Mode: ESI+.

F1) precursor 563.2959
164.0339: 3.2
178.0495: 13.6 C9H8NO3+
183.1413: 4.7
233.0917: 4.4 C12H13N2O3+
237.0865: 28.7 C11H13N2O4+
238.0898: 3.0
251.1022: 8.3 C12H15N2O4+
261.0904: 16.6 C18H13O2+
265.0815: 32.9 C12H13N2O5+
266.0847: 4.3
279.0970: 100.0 C13H15N2O5+
280.1003: 14.6
Which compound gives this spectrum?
[M+H]+ of C29H42N2O9; a weak lead is CCCCCCCC1C(=O)OC(C)C(NC(=O)c2cccc(NC=O)c2O)C(=O)OC(C)C1OC(=O)CC(C)C or something close to it. Class: Benzene and substituted derivatives.

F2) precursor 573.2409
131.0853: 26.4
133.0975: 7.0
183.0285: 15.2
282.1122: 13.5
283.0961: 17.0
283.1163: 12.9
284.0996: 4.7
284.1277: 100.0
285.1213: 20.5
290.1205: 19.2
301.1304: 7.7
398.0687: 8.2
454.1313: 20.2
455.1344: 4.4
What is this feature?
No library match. No confident formula. Small ions: 133.0975 C5H13N2O2+, 131.0853 C10H11+.

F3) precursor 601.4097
85.0634: 24.4
95.0854: 52.0 C7H11+
109.1010: 73.9 C8H13+
121.1010: 19.6 C9H13+
127.0388: 17.3 C6H7O3+
137.0959: 65.5 C9H13O+
169.1221: 100.0 C10H17O2+
173.1323: 25.8 C13H17+
209.1532: 25.0 C13H21O2+
217.1220: 29.5 C14H17O2+
241.1864: 22.5
267.1665: 27.8
537.3566: 41.3 C34H49O5+
569.3826: 23.5 C35H53O6+
Best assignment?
Tentative composition C36H57O7+.

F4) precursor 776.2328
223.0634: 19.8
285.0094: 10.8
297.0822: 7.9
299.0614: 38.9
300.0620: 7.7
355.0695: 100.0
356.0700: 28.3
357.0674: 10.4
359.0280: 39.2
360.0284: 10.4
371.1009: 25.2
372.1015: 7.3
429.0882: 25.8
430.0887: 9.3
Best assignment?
Likely siloxane background ion.

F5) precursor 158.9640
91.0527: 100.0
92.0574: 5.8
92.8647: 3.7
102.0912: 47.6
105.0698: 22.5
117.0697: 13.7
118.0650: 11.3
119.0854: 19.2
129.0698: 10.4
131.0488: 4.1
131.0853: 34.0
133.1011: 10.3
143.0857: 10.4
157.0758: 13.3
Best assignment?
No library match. No confident formula.

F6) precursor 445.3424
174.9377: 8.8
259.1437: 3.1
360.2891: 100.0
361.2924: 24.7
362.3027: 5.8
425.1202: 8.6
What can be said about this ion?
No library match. Ranked ion formulas (unconfirmed): C27H45N2O3+ (score 0.15, explains 54%).

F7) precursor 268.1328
81.0696: 46.1 C6H9+
95.0852: 86.3 C7H11+
96.0441: 39.3 C5H6NO+
97.1010: 31.5 C7H13+
109.1017: 89.2 C8H13+
121.1009: 32.8 C9H13+
123.1165: 63.2
124.0390: 47.4 C6H6NO2+
135.1165: 24.7
137.1322: 26.3
149.1321: 44.5
158.1535: 100.0
184.8885: 50.7
253.1092: 32.2 C16H15NO2+•
What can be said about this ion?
Tentative composition C17H18NO2+.

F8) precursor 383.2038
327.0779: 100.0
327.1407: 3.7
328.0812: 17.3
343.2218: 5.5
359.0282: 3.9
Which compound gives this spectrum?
Tentative composition C18H32NaO7+. The call may need more than this one scan. Some main peaks are unassigned, so the spectrum may be mixed.

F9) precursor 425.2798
187.1118: 7.0 C13H15O+
253.1222: 3.3
279.1014: 3.1
279.1381: 3.8
281.1537: 5.7 C19H21O2+
307.1328: 44.2
308.1362: 9.8
309.1484: 100.0 C20H21O3+
310.1518: 22.5
325.1433: 38.1
326.1468: 7.0
352.1906: 55.4 C22H26NO3+
353.1942: 13.1
Best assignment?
Tentative composition C26H37N2O3+.

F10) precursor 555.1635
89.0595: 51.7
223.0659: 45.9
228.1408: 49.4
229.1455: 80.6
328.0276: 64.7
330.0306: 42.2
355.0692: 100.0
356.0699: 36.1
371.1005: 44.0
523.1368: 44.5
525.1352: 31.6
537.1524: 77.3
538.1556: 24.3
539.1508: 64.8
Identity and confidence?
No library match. No confident formula. Mass differences fit H2O to 537.1524, CH4O to 523.1368. Small ions: 89.0595 C4H9O2+. Possible markers: 89.0595 (polyethylene glycol unit).

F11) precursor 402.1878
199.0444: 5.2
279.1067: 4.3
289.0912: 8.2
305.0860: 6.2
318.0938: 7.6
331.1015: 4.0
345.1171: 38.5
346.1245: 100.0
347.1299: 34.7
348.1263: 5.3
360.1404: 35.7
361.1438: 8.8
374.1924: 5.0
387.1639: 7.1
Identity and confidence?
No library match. Ranked ion formulas (unconfirmed): C18H32N3O3S2+ (score 0.16, explains 75%); C26H28NOS+ (score 0.12, explains 75%). Mass differences fit C3H6 to 360.1404, C4H8 to 346.1245.

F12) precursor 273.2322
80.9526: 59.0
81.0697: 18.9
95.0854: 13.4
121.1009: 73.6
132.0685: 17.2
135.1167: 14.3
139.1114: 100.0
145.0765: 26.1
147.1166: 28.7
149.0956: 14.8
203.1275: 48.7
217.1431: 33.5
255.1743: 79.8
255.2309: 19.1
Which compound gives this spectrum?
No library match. No confident formula. Small ions: 147.1166 C11H15+, 135.1167 C10H15+, 121.1009 C9H13+, 95.0854 C7H11+, 81.0697 C6H9+.

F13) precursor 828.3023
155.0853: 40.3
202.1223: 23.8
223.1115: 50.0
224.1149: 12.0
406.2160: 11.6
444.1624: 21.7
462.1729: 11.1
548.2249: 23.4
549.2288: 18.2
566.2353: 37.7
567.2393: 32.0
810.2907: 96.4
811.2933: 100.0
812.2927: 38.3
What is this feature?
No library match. No confident formula. Mass differences fit H2O to 810.2907. Small ions: 155.0853 C12H11+.

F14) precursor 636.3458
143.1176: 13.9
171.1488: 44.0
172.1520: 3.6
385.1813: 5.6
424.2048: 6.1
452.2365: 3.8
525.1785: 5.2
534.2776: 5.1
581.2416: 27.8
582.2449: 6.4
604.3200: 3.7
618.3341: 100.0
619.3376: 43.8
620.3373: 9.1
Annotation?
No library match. No confident formula. Mass differences fit H2O to 618.3341. Small ions: 171.1488 C9H19N2O+, 143.1176 C7H15N2O+.

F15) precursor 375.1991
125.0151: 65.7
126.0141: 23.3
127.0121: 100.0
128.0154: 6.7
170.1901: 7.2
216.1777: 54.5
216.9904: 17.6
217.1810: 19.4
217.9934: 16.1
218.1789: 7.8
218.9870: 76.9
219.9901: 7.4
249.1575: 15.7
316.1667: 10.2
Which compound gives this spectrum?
Tentative composition C22H31O3S+. A better scan would help confirm this. Some main peaks are unassigned, so the spectrum may be mixed.

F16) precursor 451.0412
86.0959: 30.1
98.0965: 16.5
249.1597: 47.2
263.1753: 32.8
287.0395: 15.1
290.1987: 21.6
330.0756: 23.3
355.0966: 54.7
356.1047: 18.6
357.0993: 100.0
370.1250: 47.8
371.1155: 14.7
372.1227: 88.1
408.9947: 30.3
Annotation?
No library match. Ranked ion formulas (unconfirmed): C20H21BrClN2O3+ (score 0.19, explains 71%). Mass differences fit C3H6 to 408.9947. Small ions: 98.0965 C6H12N+, 86.0959 C5H12N+. Possible markers: 86.0959 (leucine or isoleucine immonium).

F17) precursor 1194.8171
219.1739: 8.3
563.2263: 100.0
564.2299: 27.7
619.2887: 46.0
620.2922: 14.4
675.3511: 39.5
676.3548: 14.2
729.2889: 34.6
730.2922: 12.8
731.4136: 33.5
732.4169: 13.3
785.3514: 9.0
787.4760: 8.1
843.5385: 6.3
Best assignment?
Tentative composition C73H112NO12+. Some main peaks are unassigned, so the spectrum may be mixed.

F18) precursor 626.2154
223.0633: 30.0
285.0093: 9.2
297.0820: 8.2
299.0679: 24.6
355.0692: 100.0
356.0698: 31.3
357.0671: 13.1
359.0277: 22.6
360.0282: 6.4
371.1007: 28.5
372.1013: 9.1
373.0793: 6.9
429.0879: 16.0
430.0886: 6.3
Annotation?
Likely siloxane background ion.

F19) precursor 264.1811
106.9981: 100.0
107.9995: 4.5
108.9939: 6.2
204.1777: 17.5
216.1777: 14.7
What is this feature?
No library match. Ranked ion formulas (unconfirmed): C13H30NS2+ (score 0.17, explains 69%). Mass differences fit CH4S to 216.1777.

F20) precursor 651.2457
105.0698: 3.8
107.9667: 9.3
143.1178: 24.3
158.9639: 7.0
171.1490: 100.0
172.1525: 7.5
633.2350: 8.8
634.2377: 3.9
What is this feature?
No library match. Ranked ion formulas (unconfirmed): C31H40N4NaO8S+ (score 0.25, explains 73%). Small ions: 171.1490 C9H19N2O+, 143.1178 C7H15N2O+.

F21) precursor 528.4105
80.9476: 10.7
85.1009: 17.2 C6H13+
89.0594: 100.0 C4H9O2+
117.0906: 9.1 C6H13O2+
133.0855: 88.4 C6H13O3+
158.9635: 6.3
177.1116: 32.4 C8H17O4+
185.1896: 6.1 C12H25O+
221.1378: 11.1 C10H21O5+
229.2155: 20.7 C14H29O2+
273.2418: 13.9 C16H33O3+
371.2267: 14.8 C16H35O9+
511.3829: 52.4 C26H55O9+
512.3863: 14.2
Annotation?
[M+NH4]+ of C26H54O9; a weak lead is CCCCCCCCCCOCCOCCOCCOCCOCCOCCOCCOCCO or something close to it. Class: Organooxygen compounds.
Ranked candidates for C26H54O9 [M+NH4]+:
- CCCCCCCCCCOCCOCCOCCOCCOCCOCCOCCOCCO 0.58
- CC(C)CCCCCCCOCCOCCOCCOCCOCCOCCOCCOCCO 0.04
- none of these 0.38

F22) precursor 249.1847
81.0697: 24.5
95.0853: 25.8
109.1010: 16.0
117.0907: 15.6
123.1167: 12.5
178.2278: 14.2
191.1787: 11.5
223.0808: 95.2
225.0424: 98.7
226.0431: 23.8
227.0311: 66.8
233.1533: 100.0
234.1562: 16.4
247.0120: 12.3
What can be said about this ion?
Composition C16H25O2+; not identified further. Some main peaks are unassigned, so the spectrum may be mixed.

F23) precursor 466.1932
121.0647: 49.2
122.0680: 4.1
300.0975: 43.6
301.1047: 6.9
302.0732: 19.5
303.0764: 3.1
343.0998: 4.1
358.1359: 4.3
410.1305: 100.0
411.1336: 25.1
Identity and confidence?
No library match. No confident formula. Mass differences fit C4H8 to 410.1305. Small ions: 121.0647 C8H9O+.

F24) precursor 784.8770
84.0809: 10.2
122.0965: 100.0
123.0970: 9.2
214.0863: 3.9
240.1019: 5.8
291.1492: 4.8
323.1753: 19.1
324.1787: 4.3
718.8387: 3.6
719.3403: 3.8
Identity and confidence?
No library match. No confident formula. Small ions: 122.0965 C8H12N+, 84.0809 C5H10N+.

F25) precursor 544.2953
104.1069: 7.3 C5H14NO+
105.0333: 8.3 C7H5O+
108.0806: 6.5 C7H10N+
117.0697: 100.0 C9H9+
118.0750: 8.7
153.1020: 17.3 C8H13N2O+
155.0812: 8.4 C7H11N2O2+
179.0812: 5.9 C9H11N2O2+
224.1429: 51.3 C16H18N+
225.1464: 7.7
371.2111: 10.6 C25H27N2O+
428.2322: 25.0 C27H30N3O2+
429.2353: 7.1
485.2626: 6.0
What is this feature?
Tentative composition C36H38N3O2+.

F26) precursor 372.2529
120.0804: 100.0 C8H10N+
121.0836: 8.3
207.1739: 27.5 C14H23O+
208.1728: 4.0
Which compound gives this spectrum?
Likely formula C23H33NO3 ([M+H]+, ion C23H34NO3+). Class: Carboxylic acids and derivatives.

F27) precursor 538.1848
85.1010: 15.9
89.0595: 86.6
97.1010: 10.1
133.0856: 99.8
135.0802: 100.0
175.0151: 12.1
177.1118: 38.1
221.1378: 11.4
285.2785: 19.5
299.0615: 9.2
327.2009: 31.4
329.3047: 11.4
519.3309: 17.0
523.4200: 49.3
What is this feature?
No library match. No confident formula. Small ions: 135.0802 C9H11O+, 133.0856 C6H13O3+, 97.1010 C7H13+, 89.0595 C4H9O2+, 85.1010 C6H13+. Possible markers: 133.0856 (polyethylene glycol unit), 89.0595 (polyethylene glycol unit).

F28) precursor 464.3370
173.1323: 41.3 C13H17+
199.1479: 100.0 C15H19+
200.1566: 16.8 C15H20+•
201.1601: 27.5
223.1420: 11.2
225.1635: 56.0 C17H21+
239.1792: 16.7 C18H23+
243.1741: 63.9 C17H23O+
244.1775: 11.5
249.1635: 22.1 C19H21+
267.1741: 43.3
285.1847: 97.5
286.1881: 20.3
303.1952: 29.9 C19H27O3+
Identity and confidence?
[M+NH4]+ of C27H42O5; a weak lead is CCC(CC)(CC)C(=O)OC1CC(C)C=C2C=CC(C)C(CCC3CC(O)CC(=O)O3)C21 or something close to it. Class: Lactones.
Ranked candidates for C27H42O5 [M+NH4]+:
- CCC(CC)(CC)C(=O)OC1CC(C)C=C2C=CC(C)C(CCC3CC(O)CC(=O)O3)C21 0.10
- CCCC(CCC)C(=O)OC1CC(C)C=C2C=CC(C)C(CCC3CC(O)CC(=O)O3)C21 0.04
- none of these 0.86

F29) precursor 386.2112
86.0599: 100.0 C4H8NO+
87.0616: 4.8
129.0660: 3.6
358.2164: 4.8 C25H28NO+
What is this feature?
Likely formula C26H27NO2 ([M+H]+, ion C26H28NO2+).
Ranked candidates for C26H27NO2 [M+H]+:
- CCC(=C(c1ccccc1)c1ccc(OCCNC(C)=O)cc1)c1ccccc1 (in silico) 0.20
- none of these 0.80
